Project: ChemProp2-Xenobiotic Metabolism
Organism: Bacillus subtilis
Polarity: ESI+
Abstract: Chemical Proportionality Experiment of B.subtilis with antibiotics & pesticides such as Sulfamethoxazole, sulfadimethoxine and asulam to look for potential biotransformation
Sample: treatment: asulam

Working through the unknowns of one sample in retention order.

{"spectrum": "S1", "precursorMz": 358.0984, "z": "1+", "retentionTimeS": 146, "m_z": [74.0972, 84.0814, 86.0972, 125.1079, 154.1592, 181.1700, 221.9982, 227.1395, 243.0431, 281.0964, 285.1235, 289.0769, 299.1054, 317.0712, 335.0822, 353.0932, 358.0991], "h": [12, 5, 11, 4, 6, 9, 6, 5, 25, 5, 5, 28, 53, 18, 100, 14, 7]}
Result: Low-mass fragments fit 154.1592 C10H20N+, 84.0814 C5H10N+. No formula scored well. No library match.

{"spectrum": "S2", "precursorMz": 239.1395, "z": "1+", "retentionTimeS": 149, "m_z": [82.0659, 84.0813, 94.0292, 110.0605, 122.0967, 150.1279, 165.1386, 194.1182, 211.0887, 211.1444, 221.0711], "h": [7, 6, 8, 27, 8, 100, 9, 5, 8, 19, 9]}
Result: Tentative composition C12H19N2O3+. Confidence 0.59.
Assigned peaks: 211.1444 C11H19N2O2+ (CO lost); 194.1182 C11H16NO2+ (CH3NO lost); 165.1386 C10H17N2+ (C2H2O3 lost); 150.1279 C10H16N+ (C2H3NO3 lost); 122.0967 C8H12N+; 110.0605 C6H8NO+; 94.0292 C5H4NO+; 84.0813 C5H10N+; 82.0659 C5H8N+

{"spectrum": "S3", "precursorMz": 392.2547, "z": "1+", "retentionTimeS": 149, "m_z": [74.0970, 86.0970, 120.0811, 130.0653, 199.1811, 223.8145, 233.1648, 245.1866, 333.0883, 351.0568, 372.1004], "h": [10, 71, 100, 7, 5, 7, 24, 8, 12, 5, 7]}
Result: Tentatively Phe-Leu-Leu, CC(C)CC(NC(=O)C(CC(C)C)NC(=O)C(N)Cc1ccccc1)C(=O)O or a related isomer (C21H33N3O4, [M+H]+). Confidence 0.53.
Assigned peaks: 245.1866 C12H25N2O3+; 233.1648 C14H21N2O+; 199.1811 C11H23N2O+; 130.0653 C9H8N+; 120.0811 C8H10N+; 86.0970 C5H12N+; 74.0970 C4H12N+

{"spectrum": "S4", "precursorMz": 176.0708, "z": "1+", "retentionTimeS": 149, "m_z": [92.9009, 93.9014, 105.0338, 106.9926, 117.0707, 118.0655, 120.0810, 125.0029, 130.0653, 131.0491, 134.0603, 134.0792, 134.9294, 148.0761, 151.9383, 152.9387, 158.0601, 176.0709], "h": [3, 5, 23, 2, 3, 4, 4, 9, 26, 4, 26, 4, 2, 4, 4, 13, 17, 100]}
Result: C10H10NO2+; most likely C10H9NO2 as [M+H]+. No structure assigned. Confidence 0.85.
Assigned peaks: 176.0709 C10H10NO2+ precursor; 158.0601 C10H8NO+ (H2O lost); 148.0761 C9H10NO+ (CO lost); 134.0603 C8H8NO+ (C2H2O lost); 131.0491 C9H7O+ (CH3NO lost); 130.0653 C9H8N+ (CH2O2 lost); 120.0810 C8H10N+ (C2O2 lost); 118.0655 C8H8N+ (C2H2O2 lost); 117.0707 C9H9+ (CHNO2 lost); 105.0338 C7H5O+ (C3H5NO lost)

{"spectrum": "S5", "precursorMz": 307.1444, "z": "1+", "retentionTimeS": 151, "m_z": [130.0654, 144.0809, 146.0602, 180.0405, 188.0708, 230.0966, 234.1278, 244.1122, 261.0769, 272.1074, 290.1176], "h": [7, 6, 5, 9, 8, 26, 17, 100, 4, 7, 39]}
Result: Likely O=C(O)C1Cc2c([nH]c3ccccc23)C(Cc2ccccc2)N1 (C19H18N2O2, [M+H]+). Confidence 0.70.
Candidates for C19H18N2O2 [M+H]+, with the chance of each: 0.70 O=C(O)C1Cc2c([nH]c3ccccc23)C(Cc2ccccc2)N1; 0.30 not listed
Assigned peaks: 290.1176 C19H16NO2+ (NH3 lost); 272.1074 C19H14NO+ (H2O + NH3 lost); 244.1122 C18H14N+ (CH5NO2 lost); 234.1278 C17H16N+ (C2H3NO2 lost); 230.0966 C17H12N+ (C2H7NO2 lost); 188.0708 C11H10NO2+; 146.0602 C9H8NO+; 144.0809 C10H10N+; 130.0654 C9H8N+ indolylmethyl (quinolinium)

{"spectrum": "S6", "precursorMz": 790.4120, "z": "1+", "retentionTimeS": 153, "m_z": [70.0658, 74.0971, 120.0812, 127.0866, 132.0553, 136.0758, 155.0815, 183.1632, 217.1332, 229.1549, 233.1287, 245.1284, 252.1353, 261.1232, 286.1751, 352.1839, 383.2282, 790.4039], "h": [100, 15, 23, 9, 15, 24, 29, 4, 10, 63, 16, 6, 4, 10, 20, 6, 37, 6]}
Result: Tentatively CCC(C)C(NC(=O)C1CCCN1C(=O)CNC(=O)C1CCCN1C(=O)C(Cc1ccccc1)NC(=O)C1CCCN1C(=O)C(N)Cc1ccc(O)cc1)C(=O)O or a related isomer (C41H55N7O9, [M+H]+). Confidence 0.69.
Candidates for C41H55N7O9 [M+H]+, with the chance of each: 0.69 CCC(C)C(NC(=O)C1CCCN1C(=O)CNC(=O)C1CCCN1C(=O)C(Cc1ccccc1)NC(=O)C1CCCN1C(=O)C(N)Cc1ccc(O)cc1)C(=O)O; 0.03 CC(C)CC(NC(=O)C1CCCN1C(=O)CNC(=O)C1CCCN1C(=O)C(Cc1ccccc1)NC(=O)C1CCCN1C(=O)C(N)Cc1ccc(O)cc1)C(=O)O (in silico); 0.28 not listed
Assigned peaks: 383.2282 C17H35O9+; 352.1839 C12H26N5O7+; 286.1751 C11H22N6O3+•; 261.1232 C14H17N2O3+; 252.1353 C12H18N3O3+; 245.1284 C14H17N2O2+; 233.1287 C13H17N2O2+; 229.1549 C11H21N2O3+; 217.1332 C13H17N2O+; 155.0815 C7H11N2O2+; 136.0758 C8H10NO+; 132.0553 C7H6N3+; 127.0866 C6H11N2O+; 120.0812 C8H10N+; 74.0971 C4H12N+; 70.0658 C4H8N+

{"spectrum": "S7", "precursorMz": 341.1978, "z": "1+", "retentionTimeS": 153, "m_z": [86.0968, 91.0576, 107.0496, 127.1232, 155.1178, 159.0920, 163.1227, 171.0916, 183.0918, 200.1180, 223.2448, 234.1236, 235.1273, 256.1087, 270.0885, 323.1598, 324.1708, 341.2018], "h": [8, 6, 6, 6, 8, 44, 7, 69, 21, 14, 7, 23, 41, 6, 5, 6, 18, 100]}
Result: Losses from the precursor: NH3 to 324.1708. Low-mass fragments fit 171.0916 C11H11N2+, 159.0920 C10H11N2+, 155.1178 C8H15N2O+, 127.1232 C7H15N2+, 107.0496 C7H7O+, 86.0968 C5H12N+. Possible markers: 159.0920 (tryptophan immonium). No formula scored well. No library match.

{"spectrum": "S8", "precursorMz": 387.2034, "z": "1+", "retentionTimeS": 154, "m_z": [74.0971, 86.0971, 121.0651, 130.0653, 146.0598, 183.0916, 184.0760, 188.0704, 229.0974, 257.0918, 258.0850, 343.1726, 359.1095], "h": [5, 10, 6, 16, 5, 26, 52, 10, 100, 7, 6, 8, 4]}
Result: Low-mass fragments fit 130.0653 C9H8N+, 121.0651 C8H9O+. Possible markers: 130.0653 (indole methylene). Ranked ion formulas (unconfirmed): C20H27N4O4+ (score 0.19, explains 55%). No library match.

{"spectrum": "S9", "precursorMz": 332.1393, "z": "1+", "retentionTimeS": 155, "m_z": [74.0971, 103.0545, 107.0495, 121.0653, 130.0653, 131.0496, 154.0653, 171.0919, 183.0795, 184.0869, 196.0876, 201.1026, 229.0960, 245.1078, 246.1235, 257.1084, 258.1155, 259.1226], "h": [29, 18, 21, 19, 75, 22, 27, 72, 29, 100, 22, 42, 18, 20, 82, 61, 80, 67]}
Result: Losses from the precursor: C2H5NO2 to 257.1084. Ranked ion formulas (unconfirmed): C20H18N3O2+ (score 0.70, explains 82%). If right, neutral C20H17N3O2, [M+H]+. If C20H18N3O2+: main product ions: 259.1226 C18H15N2+, 257.1084 C18H13N2+, 245.1078 C17H13N2+, 201.1026 C12H13N2O+, 196.0876 C12H10N3+, 184.0869 C11H10N3+, 171.0919 C11H11N2+, 154.0653 C11H8N+, 131.0496 C9H7O+, 130.0653 C9H8N+, 121.0653 C8H9O+, 107.0495 C7H7O+, 103.0545 C8H7+. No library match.

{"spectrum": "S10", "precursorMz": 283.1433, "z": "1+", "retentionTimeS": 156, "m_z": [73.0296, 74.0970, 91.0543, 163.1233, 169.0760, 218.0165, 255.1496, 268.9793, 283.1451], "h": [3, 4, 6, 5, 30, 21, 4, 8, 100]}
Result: Tentative composition C17H19N2O2+. This scan alone may not settle the call. Confidence 0.73.
Assigned peaks: 283.1451 C17H19N2O2+ precursor; 255.1496 C16H19N2O+ (CO lost); 169.0760 C11H9N2+; 163.1233 C10H15N2+; 91.0543 C7H7+; 74.0970 C4H12N+

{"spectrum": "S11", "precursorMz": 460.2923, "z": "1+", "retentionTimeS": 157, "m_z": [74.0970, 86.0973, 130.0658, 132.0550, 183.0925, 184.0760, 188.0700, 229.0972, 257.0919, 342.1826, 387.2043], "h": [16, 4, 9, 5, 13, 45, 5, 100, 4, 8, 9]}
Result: Low-mass fragments fit 130.0658 C9H8N+, 74.0970 C4H12N+. No formula scored well. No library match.

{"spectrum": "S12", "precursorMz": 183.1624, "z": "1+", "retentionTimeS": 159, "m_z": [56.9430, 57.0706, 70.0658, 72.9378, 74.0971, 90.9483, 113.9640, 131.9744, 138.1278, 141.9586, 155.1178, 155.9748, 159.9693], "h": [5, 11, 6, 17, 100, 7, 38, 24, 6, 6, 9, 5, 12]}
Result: Low-mass fragments fit 138.1278 C9H16N+. No formula scored well. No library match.

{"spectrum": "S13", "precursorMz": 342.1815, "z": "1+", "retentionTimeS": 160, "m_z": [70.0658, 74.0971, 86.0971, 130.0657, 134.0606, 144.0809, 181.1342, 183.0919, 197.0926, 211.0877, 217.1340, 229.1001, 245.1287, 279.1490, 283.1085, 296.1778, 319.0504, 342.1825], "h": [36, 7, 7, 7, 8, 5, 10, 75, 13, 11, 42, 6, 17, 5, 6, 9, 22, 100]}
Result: C19H24N3O3+; most likely C19H23N3O3 as [M+H]+. No structure assigned. Confidence 0.80.
Assigned peaks: 342.1825 C19H24N3O3+ precursor; 283.1085 C16H15N2O3+ (C3H9N lost); 279.1490 C18H19N2O+ (CH5NO2 lost); 245.1287 C14H17N2O2+ (C5H7NO lost); 217.1340 C13H17N2O+; 211.0877 C13H11N2O+; 197.0926 C9H13N2O3+; 183.0919 C12H11N2+; 181.1342 C10H17N2O+; 144.0809 C10H10N+; 134.0606 C8H8NO+; 130.0657 C9H8N+; 86.0971 C5H12N+; 74.0971 C4H12N+; 70.0658 C4H8N+

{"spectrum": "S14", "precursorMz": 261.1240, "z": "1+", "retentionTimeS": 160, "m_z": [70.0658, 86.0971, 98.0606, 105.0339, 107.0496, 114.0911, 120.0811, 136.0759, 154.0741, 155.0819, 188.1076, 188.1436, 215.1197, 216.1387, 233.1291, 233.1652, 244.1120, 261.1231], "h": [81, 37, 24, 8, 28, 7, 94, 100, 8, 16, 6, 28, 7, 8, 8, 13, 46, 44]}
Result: [M+H]+ of C14H16N2O3; probably cyclo(tyrosyl-prolyl), O=C1NC(Cc2ccc(O)cc2)C(=O)N2CCCC12 or a near isomer. Confidence 0.88.
Candidates for C14H16N2O3 [M+H]+, with the chance of each: 0.88 cyclo(tyrosyl-prolyl), O=C1NC(Cc2ccc(O)cc2)C(=O)N2CCCC12; 0.06 O=C1NC2CCCN(C2=O)C1Cc1ccc(O)cc1; 0.06 not listed
Assigned peaks: 261.1231 C14H17N2O3+ precursor; 233.1291 C13H17N2O2+ (CO lost); 188.1076 C12H14NO+ (C2H3NO2 lost); 155.0819 C7H11N2O2+; 136.0759 C8H10NO+; 120.0811 C8H10N+; 114.0911 C6H12NO+; 107.0496 C7H7O+; 105.0339 C7H5O+; 98.0606 C5H8NO+; 86.0971 C5H12N+; 70.0658 C4H8N+

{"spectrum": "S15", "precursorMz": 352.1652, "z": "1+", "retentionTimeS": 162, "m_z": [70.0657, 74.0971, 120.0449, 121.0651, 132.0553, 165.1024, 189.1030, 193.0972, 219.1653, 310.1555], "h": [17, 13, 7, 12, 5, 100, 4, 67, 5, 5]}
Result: Low-mass fragments fit 165.1024 C9H13N2O+, 121.0651 C8H9O+, 70.0657 C4H8N+. Possible markers: 70.0657 (proline immonium). Ranked ion formulas (unconfirmed): C20H22N3O3+ (score 0.22, explains 72%). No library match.

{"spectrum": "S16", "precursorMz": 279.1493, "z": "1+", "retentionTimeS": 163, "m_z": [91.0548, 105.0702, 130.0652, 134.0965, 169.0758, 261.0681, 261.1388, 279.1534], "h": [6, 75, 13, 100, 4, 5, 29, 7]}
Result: Likely 1-(1H-indol-3-yl)-2-(2-phenylethylamino)ethanone, O=C(CNCCc1ccccc1)c1c[nH]c2ccccc12 (C18H18N2O, [M+H]+). Class: Indoles and derivatives. Confidence 0.75.
Candidates for C18H18N2O [M+H]+, with the chance of each: 0.75 1-(1H-indol-3-yl)-2-(2-phenylethylamino)ethanone, O=C(CNCCc1ccccc1)c1c[nH]c2ccccc12; 0.25 not listed
Assigned peaks: 261.1388 C18H17N2+ (H2O lost); 169.0758 C11H9N2+; 134.0965 C9H12N+ (*CNCCc1ccccc1); 130.0652 C9H8N+ indolylmethyl (quinolinium); 105.0702 C8H9+ (*CCc1ccccc1); 91.0548 C7H7+ benzyl/tropylium

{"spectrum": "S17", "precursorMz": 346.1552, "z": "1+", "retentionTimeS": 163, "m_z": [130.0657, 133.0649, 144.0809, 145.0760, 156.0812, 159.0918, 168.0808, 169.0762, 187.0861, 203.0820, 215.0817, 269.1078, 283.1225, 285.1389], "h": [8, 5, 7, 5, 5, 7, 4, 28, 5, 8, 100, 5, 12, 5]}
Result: Tentatively O=C(O)C1Cc2c([nH]c3ccccc23)C(Cc2c[nH]c3ccccc23)N1 (C21H19N3O2, [M+H]+). Confidence 0.64.
Candidates for C21H19N3O2 [M+H]+, with the chance of each: 0.64 O=C(O)C1Cc2c([nH]c3ccccc23)C(Cc2c[nH]c3ccccc23)N1; 0.04 O=C(O)C1Cc2c([nH]c3ccccc23)C(Cc2cc3ccccc3[nH]2)N1; 0.32 not listed
Assigned peaks: 285.1389 C20H17N2+ (CH3NO2 lost); 269.1078 C19H13N2+ (C2H7NO2 lost); 215.0817 C12H11N2O2+; 203.0820 C11H11N2O2+; 187.0861 C11H11N2O+; 169.0762 C11H9N2+; 168.0808 C12H10N+; 159.0918 C10H11N2+; 156.0812 C11H10N+; 145.0760 C9H9N2+; 144.0809 C10H10N+; 133.0649 C9H9O+; 130.0657 C9H8N+

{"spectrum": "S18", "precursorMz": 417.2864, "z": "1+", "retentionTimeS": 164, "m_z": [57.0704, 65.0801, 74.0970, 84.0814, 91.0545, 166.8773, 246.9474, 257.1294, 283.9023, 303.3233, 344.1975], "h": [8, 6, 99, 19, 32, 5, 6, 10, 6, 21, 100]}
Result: Ranked ion formulas (unconfirmed): C23H37N4O3+ (score 0.58, explains 63%). If right, neutral C23H36N4O3, [M+H]+. If C23H37N4O3+: main product ions: 344.1975 C19H26N3O3+, 257.1294 C15H17N2O2+, 91.0545 C7H7+, 84.0814 C5H10N+, 74.0970 C4H12N+, 57.0704 C4H9+. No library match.

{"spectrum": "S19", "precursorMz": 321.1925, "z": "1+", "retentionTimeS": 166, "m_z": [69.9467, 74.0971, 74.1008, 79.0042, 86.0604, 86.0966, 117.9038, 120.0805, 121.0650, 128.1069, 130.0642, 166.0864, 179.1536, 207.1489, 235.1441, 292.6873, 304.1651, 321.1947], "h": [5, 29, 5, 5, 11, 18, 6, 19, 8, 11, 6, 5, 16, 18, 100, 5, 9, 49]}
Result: Tentative composition C16H25N4O3+. This ion alone may not settle the call. Confidence 0.63.
Assigned peaks: 321.1947 C16H25N4O3+ precursor; 235.1441 C13H19N2O2+ (C3H6N2O lost); 207.1489 C12H19N2O+; 179.1536 C11H19N2+; 166.0864 C9H12NO2+; 128.1069 C7H14NO+; 121.0650 C8H9O+; 120.0805 C8H10N+; 86.0966 C5H12N+; 86.0604 C4H8NO+; 74.0971 C4H12N+

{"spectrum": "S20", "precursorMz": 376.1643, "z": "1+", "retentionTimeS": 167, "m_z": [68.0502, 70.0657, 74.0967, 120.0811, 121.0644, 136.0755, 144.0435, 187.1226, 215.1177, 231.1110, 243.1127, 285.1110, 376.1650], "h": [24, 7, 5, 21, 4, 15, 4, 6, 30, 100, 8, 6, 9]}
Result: Tentative composition C20H23N3NaO3+. This ion alone may not settle the call. Confidence 0.83.
Assigned peaks: 376.1650 C20H23N3NaO3+ precursor; 243.1127 C14H15N2O2+; 231.1110 C11H16N2NaO2+; 215.1177 C13H15N2O+; 187.1226 C12H15N2+; 136.0755 C8H10NO+; 121.0644 C8H9O+; 120.0811 C8H10N+; 74.0967 C4H12N+; 70.0657 C4H8N+; 68.0502 C4H6N+

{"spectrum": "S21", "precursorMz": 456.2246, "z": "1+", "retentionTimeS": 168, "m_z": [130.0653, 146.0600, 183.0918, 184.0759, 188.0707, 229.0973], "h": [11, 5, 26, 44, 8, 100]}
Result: Low-mass fragments fit 130.0653 C9H8N+. No formula scored well. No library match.

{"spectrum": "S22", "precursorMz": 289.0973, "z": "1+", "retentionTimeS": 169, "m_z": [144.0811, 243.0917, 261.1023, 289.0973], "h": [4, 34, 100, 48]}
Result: Tentatively 1-phenyl-9H-pyrido[3,4-b]indole-3-carboxylic acid, O=C(O)c1cc2c([nH]c3ccccc32)c(-c2ccccc2)n1 (C18H12N2O2, [M+H]+). Confidence 0.51.
Candidates for C18H12N2O2 [M+H]+, with the chance of each: 0.51 1-phenyl-9H-pyrido[3,4-b]indole-3-carboxylic acid, O=C(O)c1cc2c([nH]c3ccccc32)c(-c2ccccc2)n1; 0.49 not listed
Assigned peaks: 289.0973 C18H13N2O2+ precursor; 261.1023 C17H13N2O+ (CO lost); 243.0917 C17H11N2+ (CH2O2 lost)

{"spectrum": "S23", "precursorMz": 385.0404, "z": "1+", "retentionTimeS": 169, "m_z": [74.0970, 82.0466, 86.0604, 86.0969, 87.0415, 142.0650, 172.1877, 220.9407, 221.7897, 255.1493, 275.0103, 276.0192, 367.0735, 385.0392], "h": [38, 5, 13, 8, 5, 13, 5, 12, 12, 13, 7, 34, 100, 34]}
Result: Low-mass fragments fit 142.0650 C10H8N+, 86.0969 C5H12N+, 86.0604 C4H8NO+, 74.0970 C4H12N+. No formula scored well. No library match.

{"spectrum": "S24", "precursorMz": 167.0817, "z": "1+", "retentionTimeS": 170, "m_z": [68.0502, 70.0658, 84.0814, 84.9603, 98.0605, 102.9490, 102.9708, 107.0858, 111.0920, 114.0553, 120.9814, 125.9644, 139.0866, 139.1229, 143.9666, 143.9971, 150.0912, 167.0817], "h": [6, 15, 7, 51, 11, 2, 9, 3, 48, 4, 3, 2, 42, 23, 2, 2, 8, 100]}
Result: Tentative composition C8H11N2O2+. This spectrum alone may not be enough to confirm it. Confidence 0.83.
Candidates for C8H10N2O2 [M+H]+, with the chance of each: 0.21 C=C1NC(=O)C2CCCN2C1=O; 0.79 not listed
Assigned peaks: 167.0817 C8H11N2O2+ precursor; 139.0866 C7H11N2O+ (CO lost); 114.0553 C5H8NO2+ (C3H3N lost); 111.0920 C6H11N2+ (C2O2 lost); 98.0605 C5H8NO+ (C3H3NO lost); 84.0814 C5H10N+ (C3HNO2 lost); 70.0658 C4H8N+ (C4H3NO2 lost); 68.0502 C4H6N+ (C4H5NO2 lost)

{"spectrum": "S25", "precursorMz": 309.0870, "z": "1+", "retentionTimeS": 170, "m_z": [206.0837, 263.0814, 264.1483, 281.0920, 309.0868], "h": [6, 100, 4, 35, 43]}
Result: Likely Flazin, O=C(O)c1cc2c([nH]c3ccccc32)c(-c2ccc(CO)o2)n1 (C17H12N2O4, [M+H]+). Confidence 0.76.
Candidates for C17H12N2O4 [M+H]+, with the chance of each: 0.76 Flazin, O=C(O)c1cc2c([nH]c3ccccc32)c(-c2ccc(CO)o2)n1; 0.24 not listed
Assigned peaks: 309.0868 C17H13N2O4+ precursor; 281.0920 C16H13N2O3+ (CO lost); 263.0814 C16H11N2O2+ (CH2O2 lost)
